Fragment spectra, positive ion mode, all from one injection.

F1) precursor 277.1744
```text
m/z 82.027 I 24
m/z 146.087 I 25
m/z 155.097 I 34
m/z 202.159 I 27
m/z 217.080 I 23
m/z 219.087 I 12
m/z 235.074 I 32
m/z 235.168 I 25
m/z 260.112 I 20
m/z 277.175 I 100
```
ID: Ion formula probably C15H26NaO3+. This ion alone may not settle the call. Much of the strong signal is not assigned to this ion. RT 312 s.

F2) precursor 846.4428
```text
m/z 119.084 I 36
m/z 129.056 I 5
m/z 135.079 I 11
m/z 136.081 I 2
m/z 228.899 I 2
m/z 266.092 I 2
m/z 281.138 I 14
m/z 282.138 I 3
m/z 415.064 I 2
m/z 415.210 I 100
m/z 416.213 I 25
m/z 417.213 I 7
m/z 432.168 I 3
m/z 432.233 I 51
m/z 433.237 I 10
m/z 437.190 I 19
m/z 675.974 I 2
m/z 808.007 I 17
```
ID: Ion formula probably C48H64NO12+. This ion alone may not settle the call. (p = 0.74). RT 313 s.
Assigned peaks: 281.138 = C15H21O5+ | 135.079 = C9H11O+ | 129.056 = C6H9O3+ | 119.084 = C9H11+

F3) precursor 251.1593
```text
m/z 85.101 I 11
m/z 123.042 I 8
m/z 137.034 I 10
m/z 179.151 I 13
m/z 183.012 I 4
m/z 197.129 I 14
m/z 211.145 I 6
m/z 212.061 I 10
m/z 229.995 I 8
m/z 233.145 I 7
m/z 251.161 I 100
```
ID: Composition C13H24NaO3+; not identified further. This ion alone may not settle the call. RT 316 s.

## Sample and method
Species: Staphylococcus saprophyticus
Acquired on: maXis
Extract: methanol
Material: bacterial culture supernatant extract
Setting: healthy human skin isolate
Medium: Tryptic Soy Broth
Study: Staphylococcus healthy skin isolates
